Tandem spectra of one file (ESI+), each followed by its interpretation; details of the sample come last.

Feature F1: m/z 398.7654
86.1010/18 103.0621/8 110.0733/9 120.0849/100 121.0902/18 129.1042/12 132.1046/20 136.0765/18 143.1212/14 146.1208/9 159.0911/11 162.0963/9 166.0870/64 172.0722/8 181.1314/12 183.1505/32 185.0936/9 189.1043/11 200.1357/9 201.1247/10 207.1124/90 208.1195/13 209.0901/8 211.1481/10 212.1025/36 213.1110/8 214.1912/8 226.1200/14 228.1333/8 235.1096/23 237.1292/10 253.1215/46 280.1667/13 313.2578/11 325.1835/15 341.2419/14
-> By mass alone: 166.0870 C9H12NO2+, 159.0911 C10H11N2+, 136.0765 C8H10NO+. Possible markers: 136.0765 (tyrosine immonium). Formula: undetermined. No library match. RT 3.7 min.

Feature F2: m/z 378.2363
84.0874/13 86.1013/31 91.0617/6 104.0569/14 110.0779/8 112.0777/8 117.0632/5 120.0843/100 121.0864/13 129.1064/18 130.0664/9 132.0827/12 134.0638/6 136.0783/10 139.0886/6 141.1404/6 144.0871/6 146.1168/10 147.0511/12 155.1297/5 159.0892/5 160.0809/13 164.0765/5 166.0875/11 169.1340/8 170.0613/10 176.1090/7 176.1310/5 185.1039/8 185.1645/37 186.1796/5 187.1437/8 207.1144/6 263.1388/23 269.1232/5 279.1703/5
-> Likely formula C20H31N3O4 ([M+H]+, ion C20H32N3O4+). Much of the strong signal is not assigned to this ion. RT 3.8 min.

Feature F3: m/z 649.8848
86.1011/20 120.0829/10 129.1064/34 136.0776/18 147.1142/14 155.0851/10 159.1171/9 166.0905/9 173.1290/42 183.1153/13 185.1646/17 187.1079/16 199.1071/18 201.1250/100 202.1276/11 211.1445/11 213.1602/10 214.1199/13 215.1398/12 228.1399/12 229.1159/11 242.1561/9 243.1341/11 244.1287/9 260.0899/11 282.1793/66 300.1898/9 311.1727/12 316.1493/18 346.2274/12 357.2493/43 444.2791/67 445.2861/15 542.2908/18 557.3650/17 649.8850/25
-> By mass alone: 159.1171 C12H15+, 155.0851 C12H11+. Formula: undetermined. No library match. RT 3.8 min.

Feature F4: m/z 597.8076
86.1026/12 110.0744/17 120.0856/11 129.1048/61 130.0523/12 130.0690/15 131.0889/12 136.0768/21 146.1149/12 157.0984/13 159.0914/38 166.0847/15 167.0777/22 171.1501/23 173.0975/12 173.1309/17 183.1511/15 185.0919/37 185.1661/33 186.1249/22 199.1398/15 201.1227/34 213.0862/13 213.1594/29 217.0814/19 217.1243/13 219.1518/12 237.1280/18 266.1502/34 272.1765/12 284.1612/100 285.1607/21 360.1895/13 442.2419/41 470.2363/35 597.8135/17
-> By mass alone: 171.1501 C9H19N2O+, 159.0914 C10H11N2+. Possible markers: 159.0914 (tryptophan immonium). Formula: undetermined. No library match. RT 3.8 min.

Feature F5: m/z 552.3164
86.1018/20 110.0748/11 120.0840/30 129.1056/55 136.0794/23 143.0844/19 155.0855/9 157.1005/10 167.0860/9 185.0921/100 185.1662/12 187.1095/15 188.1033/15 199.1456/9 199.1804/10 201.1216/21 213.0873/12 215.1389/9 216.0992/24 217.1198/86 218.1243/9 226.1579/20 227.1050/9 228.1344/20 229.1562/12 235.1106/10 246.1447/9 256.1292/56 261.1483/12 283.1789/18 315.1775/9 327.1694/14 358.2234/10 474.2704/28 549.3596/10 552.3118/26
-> By mass alone: 155.0855 C12H11+. Formula: undetermined. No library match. RT 3.8 min.

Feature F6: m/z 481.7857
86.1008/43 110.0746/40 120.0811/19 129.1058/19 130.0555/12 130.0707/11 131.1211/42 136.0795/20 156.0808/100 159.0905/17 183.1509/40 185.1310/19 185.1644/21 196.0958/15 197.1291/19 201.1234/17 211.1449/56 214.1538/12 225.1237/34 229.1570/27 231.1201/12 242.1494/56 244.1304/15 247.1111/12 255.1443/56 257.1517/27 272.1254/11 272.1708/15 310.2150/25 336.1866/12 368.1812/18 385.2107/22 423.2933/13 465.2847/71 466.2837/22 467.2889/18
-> By mass alone: 156.0808 C11H10N+, 120.0811 C8H10N+. Possible markers: 120.0811 (phenylalanine immonium). Formula: undetermined. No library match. RT 3.8 min.

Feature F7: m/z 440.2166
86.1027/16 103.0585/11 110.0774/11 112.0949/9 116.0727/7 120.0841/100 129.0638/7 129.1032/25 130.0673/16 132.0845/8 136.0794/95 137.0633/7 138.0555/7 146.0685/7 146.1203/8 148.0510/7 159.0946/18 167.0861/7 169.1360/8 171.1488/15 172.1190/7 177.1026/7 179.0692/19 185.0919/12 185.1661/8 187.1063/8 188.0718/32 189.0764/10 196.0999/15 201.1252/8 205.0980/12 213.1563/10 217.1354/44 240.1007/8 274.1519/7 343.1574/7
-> Tentative composition C24H30N3O5+. Much of the strong signal is not assigned to this ion. RT 3.9 min.

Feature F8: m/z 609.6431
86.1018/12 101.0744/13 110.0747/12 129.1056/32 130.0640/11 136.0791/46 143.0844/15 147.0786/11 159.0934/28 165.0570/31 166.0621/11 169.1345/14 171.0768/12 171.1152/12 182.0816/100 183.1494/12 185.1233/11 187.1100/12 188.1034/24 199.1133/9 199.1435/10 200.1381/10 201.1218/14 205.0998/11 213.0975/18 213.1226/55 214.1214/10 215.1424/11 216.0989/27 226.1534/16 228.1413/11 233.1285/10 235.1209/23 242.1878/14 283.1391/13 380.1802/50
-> By mass alone: 171.0768 C7H11N2O3+, 169.1345 C9H17N2O+. Formula: undetermined. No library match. RT 3.9 min.

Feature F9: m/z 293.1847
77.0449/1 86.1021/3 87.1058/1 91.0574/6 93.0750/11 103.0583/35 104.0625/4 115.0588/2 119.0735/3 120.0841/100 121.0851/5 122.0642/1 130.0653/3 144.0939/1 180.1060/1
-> Tentative composition C16H25N2O3+. The call may need more than this one scan. Much of the strong signal is not assigned to this ion. RT 4.0 min.

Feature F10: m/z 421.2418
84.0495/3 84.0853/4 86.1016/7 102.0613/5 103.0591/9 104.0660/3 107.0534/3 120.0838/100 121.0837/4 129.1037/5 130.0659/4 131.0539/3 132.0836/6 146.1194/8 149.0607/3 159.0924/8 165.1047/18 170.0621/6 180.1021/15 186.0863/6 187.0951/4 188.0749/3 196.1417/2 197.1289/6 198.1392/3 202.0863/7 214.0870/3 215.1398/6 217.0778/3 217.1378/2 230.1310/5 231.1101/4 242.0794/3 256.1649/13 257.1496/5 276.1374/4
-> Tentative composition C21H33N4O5+. Much of the strong signal is not assigned to this ion. RT 4.0 min.

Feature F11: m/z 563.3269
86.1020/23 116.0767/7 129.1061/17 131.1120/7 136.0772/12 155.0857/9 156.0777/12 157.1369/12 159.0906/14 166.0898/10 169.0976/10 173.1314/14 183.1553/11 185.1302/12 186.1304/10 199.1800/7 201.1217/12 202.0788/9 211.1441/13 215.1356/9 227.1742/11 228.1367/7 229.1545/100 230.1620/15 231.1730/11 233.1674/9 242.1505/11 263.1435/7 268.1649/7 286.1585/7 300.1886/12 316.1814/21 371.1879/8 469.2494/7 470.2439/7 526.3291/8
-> By mass alone: 169.0976 C8H13N2O2+, 155.0857 C12H11+. Formula: undetermined. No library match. RT 4.1 min.

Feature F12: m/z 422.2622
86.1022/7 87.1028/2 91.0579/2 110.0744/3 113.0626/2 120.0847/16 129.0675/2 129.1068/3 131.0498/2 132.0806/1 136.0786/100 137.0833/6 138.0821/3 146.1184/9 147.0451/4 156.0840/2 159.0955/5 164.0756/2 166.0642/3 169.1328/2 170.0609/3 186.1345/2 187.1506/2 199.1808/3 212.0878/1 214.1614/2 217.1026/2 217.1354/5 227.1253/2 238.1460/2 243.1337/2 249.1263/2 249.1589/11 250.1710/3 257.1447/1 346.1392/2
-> Tentative composition C22H36N3O5+. Much of the strong signal is not assigned to this ion. RT 4.2 min.

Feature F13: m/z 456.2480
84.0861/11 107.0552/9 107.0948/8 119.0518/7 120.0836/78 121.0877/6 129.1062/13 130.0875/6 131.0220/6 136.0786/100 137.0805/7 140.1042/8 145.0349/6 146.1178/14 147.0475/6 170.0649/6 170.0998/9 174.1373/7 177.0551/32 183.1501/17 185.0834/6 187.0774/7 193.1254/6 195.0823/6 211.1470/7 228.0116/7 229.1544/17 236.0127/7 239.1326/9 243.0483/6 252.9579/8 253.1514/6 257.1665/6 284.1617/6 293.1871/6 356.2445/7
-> Tentative composition C25H34N3O5+. Much of the strong signal is not assigned to this ion. RT 4.4 min.

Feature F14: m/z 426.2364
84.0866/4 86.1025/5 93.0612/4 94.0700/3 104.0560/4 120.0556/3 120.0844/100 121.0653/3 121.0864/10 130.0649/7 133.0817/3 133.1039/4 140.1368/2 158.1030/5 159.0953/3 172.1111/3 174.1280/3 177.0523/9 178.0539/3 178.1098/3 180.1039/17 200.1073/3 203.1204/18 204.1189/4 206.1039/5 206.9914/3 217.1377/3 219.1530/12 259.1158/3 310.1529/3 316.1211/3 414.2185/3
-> Tentative composition C24H32N3O4+. Much of the strong signal is not assigned to this ion. RT 4.5 min.

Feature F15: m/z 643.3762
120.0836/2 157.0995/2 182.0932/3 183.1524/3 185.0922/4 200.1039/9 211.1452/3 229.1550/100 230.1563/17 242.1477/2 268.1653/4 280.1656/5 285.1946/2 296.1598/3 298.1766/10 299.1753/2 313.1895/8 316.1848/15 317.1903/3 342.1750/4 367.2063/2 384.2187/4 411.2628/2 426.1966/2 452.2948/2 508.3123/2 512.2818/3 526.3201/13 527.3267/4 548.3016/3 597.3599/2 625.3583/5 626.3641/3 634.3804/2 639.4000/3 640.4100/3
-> Tentative composition C33H51N6O7+. The call may need more than this one scan. (p = 0.78). RT 4.6 min.
Annotated peaks: 526.3201: C32H40N5O2+; 316.1848: C12H24N6O4+•; 298.1766: C14H24N3O4+; 280.1656: C14H22N3O3+; 229.1550: C11H21N2O3+; 200.1039: C8H14N3O3+

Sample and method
Sample origin: Mus musculus
MS platform: maXis 4G
Preparation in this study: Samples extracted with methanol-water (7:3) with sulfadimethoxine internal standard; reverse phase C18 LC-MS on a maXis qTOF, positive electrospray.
Material: stomach
Treatment: taurocholic acid gavage
Extract: methanol-water (7:3)
Study: Bile acids gavage experiment
Tags: bile acids, mice
Accession: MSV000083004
